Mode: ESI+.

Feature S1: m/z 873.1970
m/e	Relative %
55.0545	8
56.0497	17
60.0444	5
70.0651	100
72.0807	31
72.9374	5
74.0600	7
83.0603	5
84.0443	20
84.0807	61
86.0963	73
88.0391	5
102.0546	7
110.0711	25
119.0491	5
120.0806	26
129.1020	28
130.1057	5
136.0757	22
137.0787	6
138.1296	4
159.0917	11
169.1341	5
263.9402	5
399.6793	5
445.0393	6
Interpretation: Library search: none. Formula: undetermined. Small ions: 159.0917 C10H11N2+, 136.0757 C8H10NO+, 129.1020 C6H13N2O+, 120.0806 C8H10N+, 110.0711 C5H8N3+, 102.0546 C4H8NO2+, 86.0963 C5H12N+, 84.0807 C5H10N+, 84.0443 C4H6NO+, 83.0603 C4H7N2+, 74.0600 C3H8NO+, 72.0807 C4H10N+, 70.0651 C4H8N+, 56.0497 C3H6N+, 55.0545 C4H7+. It comes off at 304 s.

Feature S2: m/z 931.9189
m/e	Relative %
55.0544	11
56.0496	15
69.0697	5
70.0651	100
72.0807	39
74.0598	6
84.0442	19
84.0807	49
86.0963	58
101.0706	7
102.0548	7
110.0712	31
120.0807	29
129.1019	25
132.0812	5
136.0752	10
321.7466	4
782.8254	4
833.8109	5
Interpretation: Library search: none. Formula: undetermined. Small ions: 136.0752 C8H10NO+, 129.1019 C6H13N2O+, 120.0807 C8H10N+, 110.0712 C5H8N3+, 102.0548 C4H8NO2+, 101.0706 C4H9N2O+, 86.0963 C5H12N+, 84.0807 C5H10N+, 84.0442 C4H6NO+, 74.0598 C3H8NO+, 72.0807 C4H10N+, 70.0651 C4H8N+, 69.0697 C5H9+, 56.0496 C3H6N+, 55.0544 C4H7+. It comes off at 315 s.

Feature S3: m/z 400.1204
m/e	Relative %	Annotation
81.0702	20	C6H9+
95.0858	10	C7H11+
111.0443	8	C6H7O2+
123.1167	100	C9H15+
317.8944	7
Interpretation: Ion formula probably C21H22NO5S+. This scan alone may not settle the call. It comes off at 371 s.

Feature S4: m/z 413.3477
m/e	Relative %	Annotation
57.0701	10	C4H9+
60.0558	7
70.0651	41	C4H8N+
71.0495	7	C4H7O+
71.0855	5	C5H11+
72.0808	6	C4H10N+
97.9858	5
112.0870	10	C5H10N3+
115.0866	9	C5H11N2O+
116.0708	14	C5H10NO2+
130.0975	7	C5H12N3O+
158.0928	20	C6H12N3O2+
175.1194	10	C6H15N4O2+
280.8671	5
290.0363	5
305.9600	5
413.3476	100	C22H45N4O3+ precursor
Interpretation: [M+H]+ of C22H44N4O3; probably C16:0 N-Acyl Arginine, CCCCCCCCCCCCCCCC(=O)NC(CCCN=C(N)N)C(=O)O or a near isomer. Likely class: Carboxylic acids and derivatives. It comes off at 411 s.
Structure candidates for C22H44N4O3 [M+H]+, most likely first: C16:0 N-Acyl Arginine, CCCCCCCCCCCCCCCC(=O)NC(CCCN=C(N)N)C(=O)O, p=0.77; something else, p=0.23

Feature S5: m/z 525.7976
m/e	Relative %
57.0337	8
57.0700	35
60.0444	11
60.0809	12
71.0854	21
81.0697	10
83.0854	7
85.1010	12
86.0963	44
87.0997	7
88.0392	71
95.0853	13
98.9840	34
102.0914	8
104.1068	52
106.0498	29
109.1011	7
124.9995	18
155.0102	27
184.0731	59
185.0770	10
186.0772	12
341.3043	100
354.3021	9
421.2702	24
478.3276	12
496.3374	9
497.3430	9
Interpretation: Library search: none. Formula: undetermined. Small ions: 109.1011 C8H13+, 106.0498 C3H8NO3+, 104.1068 C5H14NO+, 102.0914 C5H12NO+, 95.0853 C7H11+, 88.0392 C3H6NO2+, 86.0963 C5H12N+, 85.1010 C6H13+, 83.0854 C6H11+, 81.0697 C6H9+, 71.0854 C5H11+, 60.0809 C3H10N+, 60.0444 C2H6NO+, 57.0700 C4H9+, 57.0337 C3H5O+. It comes off at 457 s.

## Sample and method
Source: Mus musculus
Acquired on: Q Exactive
Material: ileum
Extract: 70% methanol
Genotype: wild type
Study: BAAT knockout mouse metabolome
